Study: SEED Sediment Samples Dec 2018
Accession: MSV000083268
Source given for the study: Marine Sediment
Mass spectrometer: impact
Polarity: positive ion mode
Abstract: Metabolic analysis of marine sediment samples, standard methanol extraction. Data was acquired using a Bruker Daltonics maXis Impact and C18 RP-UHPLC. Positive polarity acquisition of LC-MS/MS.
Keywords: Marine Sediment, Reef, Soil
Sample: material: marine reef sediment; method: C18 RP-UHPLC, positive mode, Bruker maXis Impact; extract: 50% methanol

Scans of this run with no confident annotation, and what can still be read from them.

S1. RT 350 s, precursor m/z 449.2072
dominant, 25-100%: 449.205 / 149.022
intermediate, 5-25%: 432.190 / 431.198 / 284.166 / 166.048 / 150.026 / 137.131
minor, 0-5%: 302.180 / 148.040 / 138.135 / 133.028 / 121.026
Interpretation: The ion is C26H29N2O5+. This scan alone may not settle the call.

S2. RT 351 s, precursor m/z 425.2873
dominant, 25-100%: 425.287 [C22H42NaO6+ (precursor)] / 215.089 [C8H16NaO5+]
intermediate, 5-25%: 217.105 [C8H18NaO5+] / 216.093
minor, 0-5%: 379.240 / 321.241 / 319.225 / 259.187 / 218.109 / 137.130 / 129.052 / 127.037
Interpretation: Ion C22H42NaO6+, likely [M+Na]+ of C22H42O6; structure open.

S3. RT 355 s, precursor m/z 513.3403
dominant, 25-100%: 513.341 [C26H50NaO8+ (precursor)] / 511.323
intermediate, 5-25%: 303.142 [C12H24NaO7+] / 215.089 [C8H16NaO5+]
minor, 0-5%: 510.302 / 471.194 / 410.292 / 365.269 / 304.143 / 217.104 [C8H18NaO5+] / 216.094 / 171.061 / 137.133 [C10H17+]
Interpretation: Ion formula probably C26H50NaO8+.

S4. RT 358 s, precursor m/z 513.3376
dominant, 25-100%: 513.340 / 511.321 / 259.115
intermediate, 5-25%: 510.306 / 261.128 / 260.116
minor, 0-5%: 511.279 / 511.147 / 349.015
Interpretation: Ion formula probably C26H50NaO8+. This scan alone may not settle the call.

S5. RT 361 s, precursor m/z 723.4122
dominant, 25-100%: 723.413 [C43H55N4O6+ (precursor)] / 448.223 [C26H30N3O4+] / 258.185 [C17H24NO+] / 154.158 [C10H20N+] / 137.132 [C10H17+]
intermediate, 5-25%: 603.362 / 602.359 [C36H48N3O5+ loss of C7H7NO] / 558.369 [C35H48N3O3+ loss of C8H7NO3] / 467.236 / 466.234 [C26H32N3O5+] / 449.212 [C31H29O3+] / 422.245 / 405.216 [C25H29N2O3+] / 302.175 [C18H24NO3+] / 301.190 [C18H25N2O2+] / 284.165 [C18H22NO2+] / 259.188 / 149.022 [C8H5O3+] / 148.038 [C6H4N4O+•] / 134.060 [C8H8NO+] / 122.059 [C7H8NO+] / 105.033 [C7H5O+]
Interpretation: Ion C43H55N4O6+, likely [M+H]+ of C43H54N4O6; structure open.

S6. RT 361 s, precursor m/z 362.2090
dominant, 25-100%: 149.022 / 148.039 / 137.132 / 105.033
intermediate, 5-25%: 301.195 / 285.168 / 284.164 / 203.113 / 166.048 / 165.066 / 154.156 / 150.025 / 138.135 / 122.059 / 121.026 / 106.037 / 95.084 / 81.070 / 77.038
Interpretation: By mass alone: 137.132 C10H17+, 81.070 C6H9+, 77.038 C6H5+.

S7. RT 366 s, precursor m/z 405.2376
dominant, 25-100%: 275.101 [C10H21NaO5P+ loss of C8H18O] / 217.060 [C7H15NaO4P+ loss of C11H24O2] / 171.098 [C7H16NaO3+]
intermediate, 5-25%: 405.239 [C18H39NaO6P+ (precursor)] / 347.191 / 293.109 / 276.106 / 273.029 / 235.065 / 218.058 / 164.922 / 163.012 [C3H9NaO4P+] / 144.998
Interpretation: Ion C18H39NaO6P+, likely [M+Na]+ of C18H39O6P; structure open.

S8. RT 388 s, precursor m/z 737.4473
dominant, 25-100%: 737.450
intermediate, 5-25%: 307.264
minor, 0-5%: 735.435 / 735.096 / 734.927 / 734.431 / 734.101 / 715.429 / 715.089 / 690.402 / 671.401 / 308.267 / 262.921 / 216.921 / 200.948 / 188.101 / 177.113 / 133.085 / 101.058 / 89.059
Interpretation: Ion formula probably C40H65O12+.

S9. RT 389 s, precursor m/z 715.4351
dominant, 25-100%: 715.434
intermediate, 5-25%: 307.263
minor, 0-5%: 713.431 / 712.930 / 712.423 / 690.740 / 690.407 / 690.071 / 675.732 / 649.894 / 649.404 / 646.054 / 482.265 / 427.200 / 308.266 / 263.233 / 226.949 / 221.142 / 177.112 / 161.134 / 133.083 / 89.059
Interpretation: By mass alone: 89.059 C4H9O2+. Often a marker: 89.059 (polyethylene glycol unit); isomers are possible.

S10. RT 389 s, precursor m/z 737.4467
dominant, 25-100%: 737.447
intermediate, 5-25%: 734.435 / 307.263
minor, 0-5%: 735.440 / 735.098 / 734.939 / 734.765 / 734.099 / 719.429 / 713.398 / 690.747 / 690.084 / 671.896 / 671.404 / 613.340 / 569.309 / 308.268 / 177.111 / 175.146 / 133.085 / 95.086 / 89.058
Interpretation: Ion formula probably C40H65O12+. This scan alone may not settle the call.

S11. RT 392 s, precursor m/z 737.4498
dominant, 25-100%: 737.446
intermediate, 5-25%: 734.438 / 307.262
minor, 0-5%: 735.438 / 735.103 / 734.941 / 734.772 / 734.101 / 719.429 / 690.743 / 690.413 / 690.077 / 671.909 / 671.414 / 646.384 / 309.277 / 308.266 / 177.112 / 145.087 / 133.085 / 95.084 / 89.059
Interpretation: Ion formula probably C40H65O12+. This scan alone may not settle the call.

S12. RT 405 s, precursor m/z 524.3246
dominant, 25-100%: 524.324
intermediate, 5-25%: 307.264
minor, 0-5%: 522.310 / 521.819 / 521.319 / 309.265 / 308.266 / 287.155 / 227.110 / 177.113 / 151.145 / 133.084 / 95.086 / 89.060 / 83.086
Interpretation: By mass alone: 95.086 C7H11+, 89.060 C4H9O2+, 83.086 C6H11+.

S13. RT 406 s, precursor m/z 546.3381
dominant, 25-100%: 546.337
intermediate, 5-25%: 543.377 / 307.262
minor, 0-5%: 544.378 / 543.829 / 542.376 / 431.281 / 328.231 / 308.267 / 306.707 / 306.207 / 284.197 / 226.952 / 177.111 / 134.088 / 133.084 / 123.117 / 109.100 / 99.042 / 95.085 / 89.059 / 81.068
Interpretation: By mass alone: 123.117 C9H15+, 95.085 C7H11+, 89.059 C4H9O2+.

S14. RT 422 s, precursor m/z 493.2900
dominant, 25-100%: 493.290 [C22H47NaO8P+ (precursor)] / 251.065 [C7H17NaO6P+] / 171.098 [C7H16NaO3+]
intermediate, 5-25%: 381.165 [C14H31NaO8P+ loss of C8H16] / 363.191 [C15H33NaO6P+ loss of C7H14O2] / 252.068 / 120.965
minor, 0-5%: 382.165 / 377.204 / 364.194 / 265.082 / 253.072 / 233.055 / 172.103 / 160.996 / 153.087 / 134.982
Interpretation: Ion C22H47NaO8P+, likely [M+Na]+ of C22H47O8P; structure open.

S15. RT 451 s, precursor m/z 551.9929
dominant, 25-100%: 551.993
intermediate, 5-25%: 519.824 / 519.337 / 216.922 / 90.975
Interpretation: Likely inorganic or metal-containing ion.

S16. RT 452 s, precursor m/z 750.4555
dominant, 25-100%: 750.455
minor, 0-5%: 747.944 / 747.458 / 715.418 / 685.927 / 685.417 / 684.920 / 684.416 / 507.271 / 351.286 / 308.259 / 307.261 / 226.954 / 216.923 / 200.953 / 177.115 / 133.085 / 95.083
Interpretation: Neutral losses: H2O + NH3 to 715.418. By mass alone: 133.085 C6H13O3+. Often a marker: 133.085 (polyethylene glycol unit); isomers are possible.

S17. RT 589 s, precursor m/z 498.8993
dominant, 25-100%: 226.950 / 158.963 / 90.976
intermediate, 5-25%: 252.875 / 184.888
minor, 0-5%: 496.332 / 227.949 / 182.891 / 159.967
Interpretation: Reads as salt cluster ion (C7H3O10F6Na6+).

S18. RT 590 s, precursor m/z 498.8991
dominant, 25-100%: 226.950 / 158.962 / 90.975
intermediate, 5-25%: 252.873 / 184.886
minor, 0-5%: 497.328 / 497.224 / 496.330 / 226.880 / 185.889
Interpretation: Reads as salt cluster ion (C7H3O10F6Na6+).

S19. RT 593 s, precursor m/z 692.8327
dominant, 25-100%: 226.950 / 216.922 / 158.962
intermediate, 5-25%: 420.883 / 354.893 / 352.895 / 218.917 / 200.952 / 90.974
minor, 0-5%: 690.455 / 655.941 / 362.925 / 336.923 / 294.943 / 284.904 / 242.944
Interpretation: Likely inorganic or metal-containing ion.

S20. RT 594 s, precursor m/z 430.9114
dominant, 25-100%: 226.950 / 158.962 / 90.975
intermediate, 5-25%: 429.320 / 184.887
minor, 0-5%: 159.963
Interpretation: Likely inorganic or metal-containing ion.

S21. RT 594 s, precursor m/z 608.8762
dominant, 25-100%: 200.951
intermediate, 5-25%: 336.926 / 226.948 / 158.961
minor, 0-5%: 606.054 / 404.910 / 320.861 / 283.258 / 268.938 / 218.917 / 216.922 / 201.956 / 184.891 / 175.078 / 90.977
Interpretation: Likely inorganic or metal-containing ion.

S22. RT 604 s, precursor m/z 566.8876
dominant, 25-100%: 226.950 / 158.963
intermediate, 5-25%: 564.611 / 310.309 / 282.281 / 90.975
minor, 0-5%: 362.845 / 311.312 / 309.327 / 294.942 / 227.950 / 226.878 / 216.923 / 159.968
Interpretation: Likely inorganic or metal-containing ion.
